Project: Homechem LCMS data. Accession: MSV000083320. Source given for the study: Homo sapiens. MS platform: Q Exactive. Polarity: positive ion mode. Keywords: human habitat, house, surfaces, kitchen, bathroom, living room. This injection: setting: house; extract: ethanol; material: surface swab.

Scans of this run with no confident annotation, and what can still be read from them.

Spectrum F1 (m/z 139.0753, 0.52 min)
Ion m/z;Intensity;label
139.075;80;precursor
131.974;2;
121.065;24;C8H9O+
121.040;100;
116.001;1;
113.963;4;
111.080;38;C7H11O+
111.044;8;C6H7O2+
111.008;2;
109.065;4;C7H9O+
103.054;1;
97.065;43;C6H9O+
97.029;2;
95.085;5;C7H11+
95.060;3;
95.049;11;C6H7O+
93.070;38;C7H9+
93.045;6;
91.054;10;C7H7+
83.086;5;C6H11+
83.049;14;C5H7O+
81.070;4;
79.054;8;C6H7+
Composition C8H11O2+; not identified further.

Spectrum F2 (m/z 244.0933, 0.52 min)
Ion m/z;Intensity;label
244.093;100;precursor
238.122;4;
226.144;5;
226.108;13;
208.097;18;
200.066;36;C7H10N3O4+
191.023;4;
182.056;33;C7H8N3O3+
156.041;4;C5H6N3O3+
131.975;4;
116.071;4;C5H10NO2+
113.034;85;C4H5N2O2+
112.076;5;C6H10NO+
110.060;4;C6H8NO+
100.075;10;C5H10NO+
97.028;5;C5H5O2+
88.039;4;C3H6NO2+
84.982;4;
Best ion formula, uncertain: C9H14N3O5+. A better scan would help confirm this.

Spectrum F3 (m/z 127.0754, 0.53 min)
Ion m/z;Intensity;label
127.075;40;precursor
116.972;1;
110.024;26;
109.101;1;
109.065;16;C7H9O+
109.039;7;
109.028;52;
103.956;2;
99.080;8;C6H11O+
99.044;7;C5H7O2+
98.984;3;
97.065;3;
97.028;1;
85.963;2;
85.946;2;
85.065;22;C5H9O+
85.051;4;
85.028;7;C4H5O2+
84.960;4;
84.045;7;
83.049;100;C5H7O+
82.029;1;
81.070;35;C6H9+
81.045;6;
81.034;20;C5H5O+
79.054;8;C6H7+
Likely formula C7H10O2 ([M+H]+, ion C7H11O2+).
Structure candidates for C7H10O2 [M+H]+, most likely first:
  8% 2-oxohept-3-enal, CCCC=CC(=O)C=O
  6% 5-propylfuran-3-one, CCCC1=CC(=O)CO1
  4% 2-propylbut-2-enedial, CCCC(C=O)=CC=O
  4% 4-oxohept-2-enal, CCCC(=O)C=CC=O
  78% none of these

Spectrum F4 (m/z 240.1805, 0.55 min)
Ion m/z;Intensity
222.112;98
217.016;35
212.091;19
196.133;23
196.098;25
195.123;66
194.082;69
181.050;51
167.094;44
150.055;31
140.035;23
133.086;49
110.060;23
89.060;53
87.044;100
Best ion formula, uncertain: C10H26NO5+.

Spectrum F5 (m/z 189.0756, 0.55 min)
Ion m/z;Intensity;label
189.076;24;precursor
145.049;22;C6H9O4+
101.023;4;
99.044;100;C5H7O2+
87.044;1;
Best ion formula, uncertain: C8H13O5+.
Structure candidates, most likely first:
  30% 1,4,7-trioxacycloundecane-8,11-dione, O=C1CCC(=O)OCCOCCO1 as [M+H]+
  9% bis(2-hydroxyethyl) butanedioate, O=C(CCC(=O)OCCO)OCCO as [M+H-H2O]+
  61% none of these

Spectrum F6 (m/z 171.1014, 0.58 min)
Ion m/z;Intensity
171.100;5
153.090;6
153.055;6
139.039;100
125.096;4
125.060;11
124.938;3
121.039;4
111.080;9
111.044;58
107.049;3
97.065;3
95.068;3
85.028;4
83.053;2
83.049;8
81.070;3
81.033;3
Likely formula C9H14O3 ([M+H]+, ion C9H15O3+). Much of the strong signal is not assigned to this ion.

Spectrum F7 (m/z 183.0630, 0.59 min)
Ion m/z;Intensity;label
183.064;100;precursor
165.091;24;
165.055;7;
155.107;6;
155.070;25;
149.012;5;
147.080;10;
140.047;16;
139.075;4;
137.096;13;
137.060;21;
131.974;7;
127.075;4;
125.060;17;C7H9O2+
123.080;32;
123.044;57;C7H7O2+
121.065;5;
119.086;12;
119.049;3;
113.964;19;
113.059;6;C6H9O2+
109.101;5;
109.065;19;C7H9O+
107.086;4;
105.070;5;
99.044;31;C5H7O2+
97.065;10;C6H9O+
95.085;17;
95.049;71;C6H7O+
93.070;8;
92.034;3;
83.049;4;C5H7O+
81.070;8;C6H9+
79.054;4;C6H7+
Best ion formula, uncertain: C7H12NaO4+. Another ion of the same compound would help confirm this.

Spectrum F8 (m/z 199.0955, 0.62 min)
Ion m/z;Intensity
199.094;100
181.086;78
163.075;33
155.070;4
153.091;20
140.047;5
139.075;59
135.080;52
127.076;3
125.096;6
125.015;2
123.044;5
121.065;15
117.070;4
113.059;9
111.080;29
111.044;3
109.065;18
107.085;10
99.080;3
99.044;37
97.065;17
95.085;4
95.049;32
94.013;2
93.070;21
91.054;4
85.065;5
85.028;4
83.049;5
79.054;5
Neutral losses: H2O to 181.086, 2 H2O to 163.075, C2H4O2 to 139.075, CH2O2 + H2O to 135.080. Fragments with one fitting formula: 155.070 C8H11O3+, 139.075 C8H11O2+, 135.080 C9H11O+, 125.096 C8H13O+, 123.044 C7H7O2+, 121.065 C8H9O+, 113.059 C6H9O2+, 111.080 C7H11O+, 109.065 C7H9O+, 107.085 C8H11+, 99.044 C5H7O2+, 97.065 C6H9O+, 95.049 C6H7O+, 93.070 C7H9+, 85.065 C5H9O+, 83.049 C5H7O+, 79.054 C6H7+. Formula: undetermined. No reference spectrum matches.

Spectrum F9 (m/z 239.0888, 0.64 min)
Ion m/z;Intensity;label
239.089;100;precursor
235.801;2;
221.078;10;C10H14NaO4+
181.047;12;C7H10NaO4+
133.085;2;C6H13O3+
89.060;5;C4H9O2+
Best ion formula, uncertain: C10H16NaO5+.

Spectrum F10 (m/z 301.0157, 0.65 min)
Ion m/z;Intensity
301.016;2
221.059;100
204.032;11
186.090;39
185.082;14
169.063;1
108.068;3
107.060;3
Neutral losses: SO3 to 221.059. Candidate ion formulas, none certain: C10H10ClN4O3S+ 0.45. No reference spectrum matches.

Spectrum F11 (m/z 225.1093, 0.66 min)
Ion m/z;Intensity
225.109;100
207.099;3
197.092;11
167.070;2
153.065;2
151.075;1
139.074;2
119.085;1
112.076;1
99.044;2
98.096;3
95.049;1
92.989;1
Best ion formula, uncertain: C10H18NaO4+. A better scan would help confirm this.

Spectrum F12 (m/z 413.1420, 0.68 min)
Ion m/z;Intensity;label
413.142;100;precursor
251.089;20;C11H16NaO5+
250.081;14;C11H15NaO5+•
247.889;4;
189.052;10;C9H10NaO3+
165.051;3;C7H10NaO3+
145.982;4;
Tentatively COc1cc(CC(O)CO)cc(OC)c1OC1OC(CO)C(O)C(O)C1O or a related isomer (C17H26O10, [M+Na]+).
Structure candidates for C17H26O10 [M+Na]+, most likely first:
  60% COc1cc(CC(O)CO)cc(OC)c1OC1OC(CO)C(O)C(O)C1O
  40% none of these

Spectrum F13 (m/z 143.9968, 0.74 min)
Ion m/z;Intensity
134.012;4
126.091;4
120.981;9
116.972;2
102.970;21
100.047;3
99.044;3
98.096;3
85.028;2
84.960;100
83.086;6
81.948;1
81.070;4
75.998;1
Reads as inorganic or metal-containing ion.

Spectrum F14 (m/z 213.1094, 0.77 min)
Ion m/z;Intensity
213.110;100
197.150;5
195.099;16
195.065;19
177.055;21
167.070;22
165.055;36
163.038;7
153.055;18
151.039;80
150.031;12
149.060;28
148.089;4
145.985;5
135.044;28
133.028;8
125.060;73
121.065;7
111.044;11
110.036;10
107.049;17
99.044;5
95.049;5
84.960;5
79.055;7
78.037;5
Best ion formula, uncertain: C9H18NaO4+. This spectrum alone may not be enough to confirm it. Much of the strong signal is not assigned to this ion.

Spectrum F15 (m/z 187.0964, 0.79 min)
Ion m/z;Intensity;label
172.087;6;
169.085;23;C9H13O3+
169.017;9;
151.075;8;C9H11O2+
141.091;87;C8H13O2+
127.075;31;C7H11O2+
123.080;31;C8H11O+
114.091;100;
113.095;7;C7H13O+
111.044;8;C6H7O2+
109.065;30;C7H9O+
99.080;52;C6H11O+
99.044;6;C5H7O2+
97.065;21;C6H9O+
95.085;22;C7H11+
85.065;6;C5H9O+
81.070;65;C6H9+
75.990;5;
Likely formula C9H14O4 ([M+H]+, ion C9H15O4+).
